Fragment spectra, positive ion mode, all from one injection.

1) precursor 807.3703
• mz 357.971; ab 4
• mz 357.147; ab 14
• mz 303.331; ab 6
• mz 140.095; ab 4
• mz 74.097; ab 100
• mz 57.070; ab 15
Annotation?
By mass alone: 74.097 C4H12N+, 57.070 C4H9+. Retention time: 703 s.

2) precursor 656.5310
• mz 303.347; ab 3
• mz 177.112; ab 8
• mz 133.086; ab 35
• mz 130.086; ab 2
• mz 117.091; ab 5; assignment C6H13O2+
• mz 111.117; ab 3
• mz 97.101; ab 5; assignment C7H13+
• mz 89.060; ab 100
• mz 87.045; ab 8; assignment C4H7O2+
• mz 85.102; ab 20; assignment C6H13+
• mz 83.086; ab 5; assignment C6H11+
• mz 74.097; ab 13
• mz 73.066; ab 9; assignment C4H9O+
• mz 71.086; ab 32; assignment C5H11+
• mz 69.070; ab 5; assignment C5H9+
• mz 57.071; ab 35; assignment C4H9+
Which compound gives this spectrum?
Likely CCCCCCCCCCCCCCCCOCCOCCOCCOCCOCCOCCOCCOCCOCCO or a close isomer (C34H70O10, [M+NH4]+). Retention time: 679 s.
Structure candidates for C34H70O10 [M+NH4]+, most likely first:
CCCCCCCCCCCCCCCCOCCOCCOCCOCCOCCOCCOCCOCCOCCO (71%)
not listed (29%)

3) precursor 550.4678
• mz 217.851; ab 7
• mz 177.112; ab 7
• mz 133.086; ab 30
• mz 111.117; ab 13; assignment C8H15+
• mz 109.101; ab 5; assignment C8H13+
• mz 97.102; ab 19; assignment C7H13+
• mz 95.086; ab 8; assignment C7H11+
• mz 89.060; ab 100
• mz 85.102; ab 3
• mz 83.086; ab 22; assignment C6H11+
• mz 81.071; ab 7; assignment C6H9+
• mz 74.097; ab 10
• mz 73.065; ab 4
• mz 71.086; ab 7; assignment C5H11+
• mz 69.071; ab 22; assignment C5H9+
• mz 67.055; ab 4; assignment C5H7+
• mz 57.071; ab 12; assignment C4H9+
• mz 55.055; ab 9; assignment C4H7+
Identity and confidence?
Tentatively CCCCCCCCC=CCCCCCCCCOCCOCCOCCOCCOCCOCCO or a related isomer (C30H60O7, [M+NH4]+). Retention time: 684 s.
Structure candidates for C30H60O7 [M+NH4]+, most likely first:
CCCCCCCCC=CCCCCCCCCOCCOCCOCCOCCOCCOCCO (63%)
not listed (37%)

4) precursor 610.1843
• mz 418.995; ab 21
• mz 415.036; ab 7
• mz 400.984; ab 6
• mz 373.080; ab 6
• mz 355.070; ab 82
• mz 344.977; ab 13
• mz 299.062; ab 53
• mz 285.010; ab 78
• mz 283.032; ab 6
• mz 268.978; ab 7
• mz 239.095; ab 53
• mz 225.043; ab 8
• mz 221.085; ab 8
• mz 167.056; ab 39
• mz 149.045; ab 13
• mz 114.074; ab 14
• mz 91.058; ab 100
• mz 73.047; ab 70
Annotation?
Likely siloxane background ion. Retention time: 683 s.

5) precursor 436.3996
• mz 303.316; ab 7
• mz 246.008; ab 6
• mz 217.805; ab 27
• mz 172.133; ab 14; assignment C9H18NO2+
• mz 140.108; ab 9
• mz 133.086; ab 6
• mz 89.060; ab 16
• mz 74.097; ab 100
• mz 71.086; ab 6; assignment C5H11+
• mz 69.071; ab 5; assignment C5H9+
• mz 57.071; ab 14; assignment C4H9+
• mz 51.071; ab 5
What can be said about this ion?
Tentative composition C24H54NO5+. Retention time: 684 s.

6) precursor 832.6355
• mz 439.784; ab 7
• mz 400.763; ab 6
• mz 303.340; ab 8
• mz 216.874; ab 45
• mz 159.908; ab 5
• mz 89.060; ab 22; assignment C4H9O2+
• mz 85.102; ab 6; assignment C6H13+
• mz 74.097; ab 100
Annotation?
Composition C42H90NO14+; not identified further. This scan alone may not settle the call. Retention time: 677 s.

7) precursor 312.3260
• mz 312.326; ab 100; assignment C20H42NO+ precursor
• mz 130.123; ab 1; assignment C7H16NO+ (loss of C13H26)
• mz 116.107; ab 2; assignment C6H14NO+ (loss of C14H28)
• mz 102.092; ab 9; assignment C5H12NO+
• mz 100.076; ab 1; assignment C5H10NO+
• mz 97.102; ab 1; assignment C7H13+
• mz 88.076; ab 14; assignment C4H10NO+
• mz 85.102; ab 2; assignment C6H13+
• mz 83.086; ab 2; assignment C6H11+
• mz 78.079; ab 1
• mz 74.097; ab 1; assignment C4H12N+
• mz 74.061; ab 4; assignment C3H8NO+
• mz 71.086; ab 4; assignment C5H11+
• mz 71.050; ab 1; assignment C4H7O+
• mz 69.070; ab 3; assignment C5H9+
• mz 60.081; ab 2; assignment C3H10N+
• mz 57.071; ab 9; assignment C4H9+
• mz 55.055; ab 1; assignment C4H7+
What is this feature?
Tentatively Icosanamide, CCCCCCCCCCCCCCCCCCCC(N)=O or a related isomer (C20H41NO, [M+H]+). Retention time: 703 s.
Structure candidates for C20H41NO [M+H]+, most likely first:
Icosanamide, CCCCCCCCCCCCCCCCCCCC(N)=O (35%)
not listed (65%)

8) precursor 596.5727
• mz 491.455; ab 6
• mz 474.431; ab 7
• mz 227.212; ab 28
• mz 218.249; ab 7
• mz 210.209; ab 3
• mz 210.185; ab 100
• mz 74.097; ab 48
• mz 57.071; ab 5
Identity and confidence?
By mass alone: 74.097 C4H12N+. Tentative formulas, best first: C36H74N3O3+ 0.26. Retention time: 691 s.

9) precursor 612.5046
• mz 357.068; ab 8
• mz 355.068; ab 5
• mz 287.007; ab 5
• mz 285.010; ab 5
• mz 239.095; ab 5
• mz 177.112; ab 8
• mz 167.055; ab 5; assignment C5H11O6+
• mz 133.086; ab 35
• mz 97.102; ab 5; assignment C7H13+
• mz 91.058; ab 18
• mz 89.060; ab 100
• mz 85.102; ab 18; assignment C6H13+
• mz 83.086; ab 4; assignment C6H11+
• mz 74.097; ab 20
• mz 73.065; ab 7; assignment C4H9O+
• mz 73.047; ab 11
• mz 71.086; ab 29; assignment C5H11+
• mz 57.071; ab 28; assignment C4H9+
Identity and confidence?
Tentatively CCCCCCCCCCCCOCCOCCOCCOCCOCCOCCOCCOCCOCCCC or a related isomer (C32H66O9, [M+NH4]+). Likely class: Organooxygen compounds. Retention time: 680 s.
Structure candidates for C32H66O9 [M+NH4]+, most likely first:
CCCCCCCCCCCCOCCOCCOCCOCCOCCOCCOCCOCCOCCCC (62%)
CCCCCCCCCCCCCCCCOCCOCCOCCOCCOCCOCCOCCOCCO (4%)
not listed (34%)

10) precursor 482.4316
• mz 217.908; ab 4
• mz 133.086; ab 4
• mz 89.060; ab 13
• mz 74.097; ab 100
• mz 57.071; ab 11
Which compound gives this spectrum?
By mass alone: 89.060 C4H9O2+, 74.097 C4H12N+. Tentative formulas, best first: C28H56N3O3+ 0.19. Retention time: 671 s.

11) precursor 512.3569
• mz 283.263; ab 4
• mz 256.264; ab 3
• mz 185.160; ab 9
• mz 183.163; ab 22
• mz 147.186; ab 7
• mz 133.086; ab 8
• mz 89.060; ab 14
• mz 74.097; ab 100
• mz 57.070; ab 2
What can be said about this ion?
By mass alone: 133.086 C6H13O3+, 89.060 C4H9O2+, 74.097 C4H12N+. Tentative formulas, best first: C28H50NO7+ 0.17. Retention time: 678 s.

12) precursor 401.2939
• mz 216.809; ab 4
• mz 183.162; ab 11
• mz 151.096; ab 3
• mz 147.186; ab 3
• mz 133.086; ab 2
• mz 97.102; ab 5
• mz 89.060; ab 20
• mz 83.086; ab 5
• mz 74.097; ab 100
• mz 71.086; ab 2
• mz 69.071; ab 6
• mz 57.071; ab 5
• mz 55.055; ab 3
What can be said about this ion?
By mass alone: 89.060 C4H9O2+, 83.086 C6H11+, 74.097 C4H12N+, 69.071 C5H9+. Possible markers: 89.060 (polyethylene glycol unit). Retention time: 686 s.

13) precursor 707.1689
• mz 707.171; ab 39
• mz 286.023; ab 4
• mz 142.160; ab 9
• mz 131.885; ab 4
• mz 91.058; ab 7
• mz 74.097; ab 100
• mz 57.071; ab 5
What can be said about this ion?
By mass alone: 142.160 C9H20N+, 74.097 C4H12N+. Retention time: 689 s.

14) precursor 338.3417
• mz 338.342; ab 33; assignment C22H44NO+ precursor
• mz 135.117; ab 32; assignment C10H15+
• mz 121.101; ab 29; assignment C9H13+
• mz 114.092; ab 27; assignment C6H12NO+
• mz 111.117; ab 36; assignment C8H15+
• mz 111.081; ab 23; assignment C7H11O+
• mz 109.101; ab 30; assignment C8H13+
• mz 100.076; ab 27; assignment C5H10NO+
• mz 97.102; ab 82; assignment C7H13+
• mz 97.065; ab 23; assignment C6H9O+
• mz 95.086; ab 51; assignment C7H11+
• mz 85.102; ab 28; assignment C6H13+
• mz 83.086; ab 100; assignment C6H11+
• mz 81.070; ab 49; assignment C6H9+
• mz 71.086; ab 49; assignment C5H11+
• mz 69.071; ab 95; assignment C5H9+
• mz 57.071; ab 70; assignment C4H9+
• mz 55.055; ab 33; assignment C4H7+
What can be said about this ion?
Likely formula C22H43NO ([M+H]+, ion C22H44NO+). Likely class: Fatty Acyls. Retention time: 702 s.

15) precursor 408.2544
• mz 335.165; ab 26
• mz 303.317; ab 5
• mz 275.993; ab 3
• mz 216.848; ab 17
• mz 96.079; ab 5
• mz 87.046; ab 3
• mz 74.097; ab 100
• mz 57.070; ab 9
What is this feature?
By mass alone: 74.097 C4H12N+, 57.070 C4H9+. Tentative formulas, best first: C26H34NO3+ 0.30. Retention time: 694 s.

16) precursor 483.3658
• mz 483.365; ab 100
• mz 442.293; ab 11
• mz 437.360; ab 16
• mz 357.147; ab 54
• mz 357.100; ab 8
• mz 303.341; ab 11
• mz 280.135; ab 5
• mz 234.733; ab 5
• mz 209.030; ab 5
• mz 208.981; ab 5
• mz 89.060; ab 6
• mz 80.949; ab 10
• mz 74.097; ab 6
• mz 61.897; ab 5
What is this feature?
Tentative composition C26H52NaO6+. Retention time: 702 s.

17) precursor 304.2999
• mz 304.300; ab 100; assignment C21H38N+ precursor
• mz 212.237; ab 14; assignment C14H30N+ (loss of C7H8)
• mz 136.120; ab 2
• mz 135.117; ab 2; assignment C10H15+ (loss of C11H23N)
• mz 129.988; ab 3
• mz 122.105; ab 2
• mz 121.101; ab 2; assignment C9H13+ (loss of C12H25N)
• mz 107.086; ab 2; assignment C8H11+ (loss of C13H27N)
• mz 95.086; ab 3; assignment C7H11+
• mz 93.070; ab 2; assignment C7H9+
• mz 91.055; ab 33; assignment C7H7+
• mz 85.102; ab 1; assignment C6H13+
• mz 81.070; ab 2; assignment C6H9+
• mz 80.050; ab 23; assignment C5H6N+
• mz 71.086; ab 3; assignment C5H11+
• mz 67.055; ab 1; assignment C5H7+
• mz 58.066; ab 12; assignment C3H8N+
• mz 57.071; ab 4; assignment C4H9+
Identity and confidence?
Tentatively Benzododecinium, CCCCCCCCCCCC[N+](C)(C)Cc1ccccc1 or a related isomer (C21H38N, [M]+). Retention time: 704 s.
Structure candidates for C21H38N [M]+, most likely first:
Benzododecinium, CCCCCCCCCCCC[N+](C)(C)Cc1ccccc1 (69%)
Cetylpyridinium, CCCCCCCCCCCCCCCC[n+]1ccccc1 (6%)
not listed (25%)

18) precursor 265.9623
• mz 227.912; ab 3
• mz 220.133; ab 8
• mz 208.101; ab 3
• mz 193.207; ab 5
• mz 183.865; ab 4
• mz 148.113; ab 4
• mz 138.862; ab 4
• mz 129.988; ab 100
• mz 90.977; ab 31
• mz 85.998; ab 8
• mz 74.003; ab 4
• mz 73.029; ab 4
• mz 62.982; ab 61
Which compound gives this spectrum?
Likely inorganic or metal-containing ion. Retention time: 702 s.

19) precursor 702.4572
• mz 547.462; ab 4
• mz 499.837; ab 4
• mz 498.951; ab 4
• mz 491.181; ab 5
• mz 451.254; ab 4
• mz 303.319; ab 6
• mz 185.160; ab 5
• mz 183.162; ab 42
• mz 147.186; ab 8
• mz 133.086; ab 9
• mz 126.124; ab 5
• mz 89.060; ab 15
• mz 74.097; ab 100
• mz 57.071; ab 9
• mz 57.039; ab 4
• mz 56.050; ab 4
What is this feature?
By mass alone: 133.086 C6H13O3+, 89.060 C4H9O2+, 74.097 C4H12N+. Possible markers: 89.060 (polyethylene glycol unit). Tentative formulas, best first: C40H64NO9+ 0.38. Retention time: 676 s.

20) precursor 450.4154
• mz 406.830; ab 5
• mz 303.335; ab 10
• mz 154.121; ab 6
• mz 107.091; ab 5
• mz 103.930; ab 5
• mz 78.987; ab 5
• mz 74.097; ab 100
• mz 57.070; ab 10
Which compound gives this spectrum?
By mass alone: 74.097 C4H12N+, 57.070 C4H9+. Retention time: 699 s.

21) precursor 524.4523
• mz 357.144; ab 2
• mz 283.174; ab 3
• mz 177.112; ab 6
• mz 133.086; ab 35
• mz 130.087; ab 2
• mz 111.117; ab 2
• mz 107.071; ab 2
• mz 99.117; ab 3
• mz 97.102; ab 6; assignment C7H13+
• mz 89.060; ab 100
• mz 87.045; ab 3
• mz 85.102; ab 22; assignment C6H13+
• mz 83.086; ab 4; assignment C6H11+
• mz 74.097; ab 14
• mz 73.065; ab 6; assignment C4H9O+
• mz 71.086; ab 30; assignment C5H11+
• mz 69.071; ab 4
• mz 57.071; ab 28; assignment C4H9+
What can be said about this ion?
Tentatively CCCCCCCCCCCCCCCCOCCOCCOCCOCCOCCOCCO or a related isomer (C28H58O7, [M+NH4]+). Retention time: 682 s.
Structure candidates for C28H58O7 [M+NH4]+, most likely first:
CCCCCCCCCCCCCCCCOCCOCCOCCOCCOCCOCCO (67%)
not listed (33%)

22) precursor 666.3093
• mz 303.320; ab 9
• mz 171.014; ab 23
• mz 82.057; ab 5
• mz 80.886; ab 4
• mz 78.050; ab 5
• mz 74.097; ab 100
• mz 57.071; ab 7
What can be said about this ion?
By mass alone: 74.097 C4H12N+. Tentative formulas, best first: C26H53NO16P+ 0.09. Retention time: 689 s.

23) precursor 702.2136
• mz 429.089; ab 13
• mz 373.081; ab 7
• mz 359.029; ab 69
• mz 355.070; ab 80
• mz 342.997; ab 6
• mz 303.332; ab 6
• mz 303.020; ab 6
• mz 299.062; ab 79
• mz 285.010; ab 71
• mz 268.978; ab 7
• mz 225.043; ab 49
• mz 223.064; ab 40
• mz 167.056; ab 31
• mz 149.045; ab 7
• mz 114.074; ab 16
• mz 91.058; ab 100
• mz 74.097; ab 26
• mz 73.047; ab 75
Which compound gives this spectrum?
Likely siloxane background ion. Retention time: 689 s.

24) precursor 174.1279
• mz 174.128; ab 100; assignment C12H16N+ precursor
• mz 159.105; ab 7; assignment C11H13N+•
• mz 158.096; ab 3; assignment C11H12N+ (loss of CH4)
• mz 146.096; ab 4; assignment C10H12N+ (loss of C2H4)
• mz 145.088; ab 4; assignment C10H11N+•
• mz 144.081; ab 3; assignment C10H10N+ (loss of C2H6)
• mz 132.081; ab 22; assignment C9H10N+ (loss of C3H6)
• mz 125.858; ab 1
• mz 118.066; ab 8; assignment C8H8N+ (loss of C4H8)
• mz 111.055; ab 2
• mz 106.065; ab 2; assignment C7H8N+ (loss of C5H8)
• mz 102.092; ab 11
• mz 89.107; ab 1
• mz 84.081; ab 2; assignment C5H10N+ (loss of C7H6)
• mz 73.029; ab 7
• mz 66.061; ab 1
• mz 57.070; ab 2; assignment C4H9+ (loss of C8H7N)
Identity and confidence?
[M+H]+ of C12H15N, probably 2,2,4-Trimethyl-1,2-dihydroquinoline, CC1=CC(C)(C)Nc2ccccc21. Retention time: 702 s.
Structure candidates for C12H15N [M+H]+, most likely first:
2,2,4-Trimethyl-1,2-dihydroquinoline, CC1=CC(C)(C)Nc2ccccc21 (76%)
not listed (24%)

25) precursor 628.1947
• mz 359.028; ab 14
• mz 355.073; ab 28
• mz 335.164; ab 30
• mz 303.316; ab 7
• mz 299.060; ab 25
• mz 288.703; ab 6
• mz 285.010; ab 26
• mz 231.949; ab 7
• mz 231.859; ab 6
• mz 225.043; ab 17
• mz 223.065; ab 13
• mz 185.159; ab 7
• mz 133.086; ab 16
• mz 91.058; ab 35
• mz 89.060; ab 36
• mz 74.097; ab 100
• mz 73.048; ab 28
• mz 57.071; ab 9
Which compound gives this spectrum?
Likely siloxane background ion. Retention time: 669 s.

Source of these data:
Source given for the study: environmental samples
Instrument: Q Exactive HF
Preparation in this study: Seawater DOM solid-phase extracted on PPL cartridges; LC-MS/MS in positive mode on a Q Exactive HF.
Method: LC-MS/MS positive mode, Q Exactive HF
Setting: ocean cast 12
Extract: PPL solid-phase extraction
Material: seawater dissolved organic matter
Project: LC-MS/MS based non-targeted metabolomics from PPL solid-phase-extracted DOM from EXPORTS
